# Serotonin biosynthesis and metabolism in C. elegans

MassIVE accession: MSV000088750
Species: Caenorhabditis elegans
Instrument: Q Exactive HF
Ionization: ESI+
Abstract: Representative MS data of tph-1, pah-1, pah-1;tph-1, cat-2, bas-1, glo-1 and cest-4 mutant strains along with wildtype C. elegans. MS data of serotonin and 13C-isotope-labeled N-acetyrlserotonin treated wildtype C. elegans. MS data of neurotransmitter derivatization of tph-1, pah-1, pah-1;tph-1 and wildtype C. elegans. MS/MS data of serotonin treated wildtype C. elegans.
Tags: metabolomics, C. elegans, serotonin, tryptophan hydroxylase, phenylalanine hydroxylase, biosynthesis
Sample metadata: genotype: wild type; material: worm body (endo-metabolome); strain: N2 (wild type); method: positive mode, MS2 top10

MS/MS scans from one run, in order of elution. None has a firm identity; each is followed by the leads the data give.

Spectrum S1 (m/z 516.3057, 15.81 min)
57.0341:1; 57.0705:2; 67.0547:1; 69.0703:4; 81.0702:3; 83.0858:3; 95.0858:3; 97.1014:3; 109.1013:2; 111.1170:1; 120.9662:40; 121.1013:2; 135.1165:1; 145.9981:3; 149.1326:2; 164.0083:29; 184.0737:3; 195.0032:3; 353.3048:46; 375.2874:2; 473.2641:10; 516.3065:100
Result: [M+Na]+ of C24H48NO7P; a weak lead is CCCCCCCCC=CCCCCCCCC(=O)OCC(COP(=O)(O)OCCN)OC or something close to it. Likely class: Glycerophospholipids. Confidence 0.53.
Peaks:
  57.0705 = C4H9+
  69.0703 = C5H9+
  81.0702 = C6H9+
  83.0858 = C6H11+
  95.0858 = C7H11+
  97.1014 = C7H13+
  145.9981 = C2H6NNaO3P+
  164.0083 = C2H8NNaO4P+
  195.0032 = C3H9NaO6P+
  353.3048 = C22H41O3+
  375.2874 = C22H40NaO3+
  473.2641 = C22H43NaO7P+ loss of C2H5N
  516.3065 = precursor

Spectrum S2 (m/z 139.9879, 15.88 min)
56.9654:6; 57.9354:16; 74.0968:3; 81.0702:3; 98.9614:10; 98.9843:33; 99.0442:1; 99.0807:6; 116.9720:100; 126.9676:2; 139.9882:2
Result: Reads as inorganic or metal-containing ion. Confidence 0.80.

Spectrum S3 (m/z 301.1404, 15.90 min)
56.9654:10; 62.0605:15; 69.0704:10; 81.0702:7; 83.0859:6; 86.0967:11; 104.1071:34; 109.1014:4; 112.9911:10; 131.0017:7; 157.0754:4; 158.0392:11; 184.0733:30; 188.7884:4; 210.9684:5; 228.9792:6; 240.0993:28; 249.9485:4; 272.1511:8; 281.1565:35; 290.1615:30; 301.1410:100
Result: Small ions: 109.1014 C8H13+, 104.1071 C5H14NO+, 86.0967 C5H12N+, 83.0859 C6H11+, 81.0702 C6H9+, 69.0704 C5H9+, 62.0605 C2H8NO+. Often a marker: 104.1071 (choline); isomers are possible. Formula: undetermined. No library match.

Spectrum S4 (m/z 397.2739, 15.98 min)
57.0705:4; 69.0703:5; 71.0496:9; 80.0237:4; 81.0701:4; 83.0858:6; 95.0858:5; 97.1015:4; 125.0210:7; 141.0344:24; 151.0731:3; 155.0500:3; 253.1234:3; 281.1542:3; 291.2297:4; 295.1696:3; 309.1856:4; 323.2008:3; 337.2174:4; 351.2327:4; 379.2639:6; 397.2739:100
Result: Tentative composition C26H37O3+. Confidence 0.84.
Peaks:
  57.0705 = C4H9+
  69.0703 = C5H9+
  71.0496 = C4H7O+
  81.0701 = C6H9+
  83.0858 = C6H11+
  95.0858 = C7H11+
  97.1015 = C7H13+
  155.0500 = C11H7O+
  253.1234 = C17H17O2+
  281.1542 = C19H21O2+
  295.1696 = C20H23O2+
  309.1856 = C21H25O2+ loss of C5H12O
  323.2008 = C22H27O2+ loss of C4H10O
  337.2174 = C23H29O2+ loss of C3H8O
  351.2327 = C24H31O2+ loss of C2H6O
  379.2639 = C26H35O2+ loss of H2O
  397.2739 = precursor

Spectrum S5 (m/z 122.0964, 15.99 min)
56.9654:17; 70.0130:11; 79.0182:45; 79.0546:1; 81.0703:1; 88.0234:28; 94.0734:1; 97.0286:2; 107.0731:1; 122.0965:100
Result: Tentative composition C8H12N+. The call may need more than this one scan. Some main peaks are unassigned, so the spectrum may be mixed.

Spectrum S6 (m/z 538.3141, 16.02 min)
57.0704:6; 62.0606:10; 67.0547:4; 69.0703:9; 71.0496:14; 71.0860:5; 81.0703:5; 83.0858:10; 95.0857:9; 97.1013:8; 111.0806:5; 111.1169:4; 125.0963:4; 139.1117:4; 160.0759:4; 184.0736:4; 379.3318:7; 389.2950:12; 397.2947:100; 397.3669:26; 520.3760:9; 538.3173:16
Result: Tentative composition C25H49NO9P+. Likely class: Glycerophospholipids. Confidence 0.58.
Peaks:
  57.0704 = C4H9+
  62.0606 = C2H8NO+
  69.0703 = C5H9+
  71.0496 = C4H7O+
  71.0860 = C5H11+
  81.0703 = C6H9+
  83.0858 = C6H11+
  95.0857 = C7H11+
  97.1013 = C7H13+
  111.0806 = C7H11O+
  139.1117 = C9H15O+
  184.0736 = C5H15NO4P+
  397.2947 = C23H41O5+
  538.3173 = precursor

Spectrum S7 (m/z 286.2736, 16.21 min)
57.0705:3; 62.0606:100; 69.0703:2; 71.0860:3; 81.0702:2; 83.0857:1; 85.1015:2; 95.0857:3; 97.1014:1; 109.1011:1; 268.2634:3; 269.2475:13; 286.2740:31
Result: Ion C17H36NO2+, likely [M+H]+ of C17H35NO2; structure open. Likely class: Organonitrogen compounds. Confidence 1.00.
Candidates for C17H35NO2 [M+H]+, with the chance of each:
  Pentadecanoyl Ethanolamide, CCCCCCCCCCCCCCC(=O)NCCO (0.30)
  none of these (0.70)
Peaks:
  62.0606 = C2H8NO+
  269.2475 = C17H33O2+ loss of NH3
  286.2740 = precursor

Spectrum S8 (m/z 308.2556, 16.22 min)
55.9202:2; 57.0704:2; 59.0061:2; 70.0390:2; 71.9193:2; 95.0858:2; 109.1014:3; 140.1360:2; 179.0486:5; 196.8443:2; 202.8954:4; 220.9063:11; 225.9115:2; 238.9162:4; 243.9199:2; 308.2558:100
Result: The ion is C17H35NNaO2+. Another ion of the same compound would help confirm this.

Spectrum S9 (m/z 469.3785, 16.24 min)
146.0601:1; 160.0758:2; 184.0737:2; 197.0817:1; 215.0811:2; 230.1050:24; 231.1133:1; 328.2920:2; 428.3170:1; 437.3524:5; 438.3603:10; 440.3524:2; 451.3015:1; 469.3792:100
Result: Losses from the precursor: CH4O to 437.3524. Candidate ion formulas, none certain: C30H49N2O2+, score 0.70. The first would be C30H48N2O2 as [M+H]+. Under C30H49N2O2+: fragments: 440.3524 C29H46NO2+, 437.3524 C29H45N2O+, 231.1133 C13H15N2O2+, 215.0811 C12H11N2O2+, 160.0758 C10H10NO+. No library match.

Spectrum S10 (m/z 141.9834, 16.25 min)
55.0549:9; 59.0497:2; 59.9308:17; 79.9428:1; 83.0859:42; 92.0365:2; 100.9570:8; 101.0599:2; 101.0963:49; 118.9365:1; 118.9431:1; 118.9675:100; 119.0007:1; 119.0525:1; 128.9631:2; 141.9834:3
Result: Reads as inorganic or metal-containing ion. Confidence 0.80.

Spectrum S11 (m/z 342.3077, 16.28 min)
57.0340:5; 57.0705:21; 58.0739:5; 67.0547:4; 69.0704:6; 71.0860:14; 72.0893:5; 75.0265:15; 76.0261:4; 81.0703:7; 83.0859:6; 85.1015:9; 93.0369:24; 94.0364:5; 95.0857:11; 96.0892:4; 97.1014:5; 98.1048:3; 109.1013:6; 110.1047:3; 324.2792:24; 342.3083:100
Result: Small ions: 109.1013 C8H13+, 97.1014 C7H13+, 95.0857 C7H11+, 85.1015 C6H13+, 83.0859 C6H11+, 81.0703 C6H9+, 71.0860 C5H11+, 69.0704 C5H9+, 67.0547 C5H7+, 57.0705 C4H9+, 57.0340 C3H5O+. Formula: undetermined. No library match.

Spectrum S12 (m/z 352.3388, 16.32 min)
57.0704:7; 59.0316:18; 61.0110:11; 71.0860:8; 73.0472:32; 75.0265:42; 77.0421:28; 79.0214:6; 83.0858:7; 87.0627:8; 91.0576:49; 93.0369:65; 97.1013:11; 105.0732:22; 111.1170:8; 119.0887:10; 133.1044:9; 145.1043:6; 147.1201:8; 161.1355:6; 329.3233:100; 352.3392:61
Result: Small ions: 111.1170 C8H15+, 97.1013 C7H13+, 83.0858 C6H11+, 71.0860 C5H11+, 57.0704 C4H9+. Formula: undetermined. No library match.

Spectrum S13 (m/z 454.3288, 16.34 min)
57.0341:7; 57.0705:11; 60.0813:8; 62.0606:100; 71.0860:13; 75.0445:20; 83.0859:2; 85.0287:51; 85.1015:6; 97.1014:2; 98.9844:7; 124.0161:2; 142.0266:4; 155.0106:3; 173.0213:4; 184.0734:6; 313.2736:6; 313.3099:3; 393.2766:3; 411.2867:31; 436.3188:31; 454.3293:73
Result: A weak lead: LPE O-17:0, C22H48NO6P, [M+H]+. Confidence 0.59.
Peaks:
  57.0341 = C3H5O+
  57.0705 = C4H9+
  60.0813 = C3H10N+
  62.0606 = C2H8NO+
  71.0860 = C5H11+
  75.0445 = C3H7O2+
  85.0287 = C4H5O2+
  85.1015 = C6H13+
  98.9844 = H4O4P+
  184.0734 = C5H15NO4P+
  313.2736 = C19H37O3+
  411.2867 = C20H44O6P+ loss of C2H5N
  436.3188 = C22H47NO5P+ loss of H2O
  454.3293 = precursor

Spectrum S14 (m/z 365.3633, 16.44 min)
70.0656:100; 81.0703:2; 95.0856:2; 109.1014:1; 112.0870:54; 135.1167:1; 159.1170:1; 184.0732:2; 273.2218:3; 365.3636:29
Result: Candidate ion formulas, none certain: C22H45N4+, score 0.57. The first would be C22H44N4 as [M+H]+. Under C22H45N4+: peaks explained: 112.0870 C5H10N3+, 70.0656 C4H8N+. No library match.

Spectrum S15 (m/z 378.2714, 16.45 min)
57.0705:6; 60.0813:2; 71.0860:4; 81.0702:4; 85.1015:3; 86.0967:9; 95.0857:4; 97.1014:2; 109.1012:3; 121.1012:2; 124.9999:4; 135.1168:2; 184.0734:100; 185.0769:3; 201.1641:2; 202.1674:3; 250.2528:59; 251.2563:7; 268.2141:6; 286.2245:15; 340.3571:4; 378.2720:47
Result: Small ions: 86.0967 C5H12N+, 57.0705 C4H9+. Formula: undetermined. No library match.

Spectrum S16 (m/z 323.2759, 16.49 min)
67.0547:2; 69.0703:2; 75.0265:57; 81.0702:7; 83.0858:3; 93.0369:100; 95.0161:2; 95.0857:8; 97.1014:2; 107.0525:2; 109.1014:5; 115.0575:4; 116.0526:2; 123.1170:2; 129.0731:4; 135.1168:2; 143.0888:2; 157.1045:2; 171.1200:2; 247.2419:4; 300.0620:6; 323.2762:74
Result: Small ions: 95.0857 C7H11+, 81.0702 C6H9+. Formula: undetermined. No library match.

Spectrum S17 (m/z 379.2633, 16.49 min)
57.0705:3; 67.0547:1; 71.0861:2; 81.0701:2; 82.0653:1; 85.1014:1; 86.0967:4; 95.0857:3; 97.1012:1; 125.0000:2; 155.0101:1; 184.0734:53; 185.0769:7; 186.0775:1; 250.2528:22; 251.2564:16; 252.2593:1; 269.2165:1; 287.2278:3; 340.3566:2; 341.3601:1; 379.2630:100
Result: Small ions: 86.0967 C5H12N+, 57.0705 C4H9+. Formula: undetermined. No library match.

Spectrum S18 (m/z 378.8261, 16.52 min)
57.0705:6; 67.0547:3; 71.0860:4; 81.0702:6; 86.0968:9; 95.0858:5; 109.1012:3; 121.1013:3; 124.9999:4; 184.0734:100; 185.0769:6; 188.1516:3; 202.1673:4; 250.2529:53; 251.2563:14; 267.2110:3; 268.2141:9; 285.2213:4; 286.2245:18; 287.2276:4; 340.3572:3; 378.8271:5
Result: Small ions: 86.0968 C5H12N+, 81.0702 C6H9+, 57.0705 C4H9+. Formula: undetermined. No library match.

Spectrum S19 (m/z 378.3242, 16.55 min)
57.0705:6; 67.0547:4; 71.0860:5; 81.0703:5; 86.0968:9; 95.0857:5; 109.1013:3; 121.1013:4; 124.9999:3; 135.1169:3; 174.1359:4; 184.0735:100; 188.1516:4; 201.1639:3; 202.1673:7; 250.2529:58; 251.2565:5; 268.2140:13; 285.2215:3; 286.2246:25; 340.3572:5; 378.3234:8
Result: Small ions: 86.0968 C5H12N+, 81.0703 C6H9+, 71.0860 C5H11+, 57.0705 C4H9+. Formula: undetermined. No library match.

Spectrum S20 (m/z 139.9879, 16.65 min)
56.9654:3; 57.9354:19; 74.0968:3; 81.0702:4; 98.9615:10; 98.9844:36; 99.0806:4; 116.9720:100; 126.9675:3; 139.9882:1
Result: Reads as inorganic or metal-containing ion. Confidence 0.80.

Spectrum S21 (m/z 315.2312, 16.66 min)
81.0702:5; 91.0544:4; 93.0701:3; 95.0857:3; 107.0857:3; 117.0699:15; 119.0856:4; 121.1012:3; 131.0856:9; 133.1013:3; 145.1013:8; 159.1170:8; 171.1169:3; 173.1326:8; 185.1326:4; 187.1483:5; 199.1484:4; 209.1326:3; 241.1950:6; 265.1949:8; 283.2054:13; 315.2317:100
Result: A weak lead: FA 20:5;O methyl ester, C21H32O3, [M+H-H2O]+. Confidence 0.84.
Peaks:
  81.0702 = C6H9+
  91.0544 = C7H7+
  93.0701 = C7H9+
  95.0857 = C7H11+
  107.0857 = C8H11+
  117.0699 = C9H9+
  119.0856 = C9H11+
  121.1012 = C9H13+
  131.0856 = C10H11+
  133.1013 = C10H13+
  145.1013 = C11H13+
  159.1170 = C12H15+
  171.1169 = C13H15+
  173.1326 = C13H17+
  185.1326 = C14H17+
  187.1483 = C14H19+
  199.1484 = C15H19+
  241.1950 = C18H25+ loss of C3H6O2
  265.1949 = C20H25+ loss of CH6O2
  283.2054 = C20H27O+ loss of CH4O
  315.2317 = precursor

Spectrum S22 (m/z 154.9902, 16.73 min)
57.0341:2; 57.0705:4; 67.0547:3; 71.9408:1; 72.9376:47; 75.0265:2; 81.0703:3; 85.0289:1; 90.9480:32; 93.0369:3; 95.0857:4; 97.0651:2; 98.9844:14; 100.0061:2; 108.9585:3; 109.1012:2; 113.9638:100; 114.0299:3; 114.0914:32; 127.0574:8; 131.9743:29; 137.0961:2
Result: Reads as inorganic or metal-containing ion. Confidence 0.80.
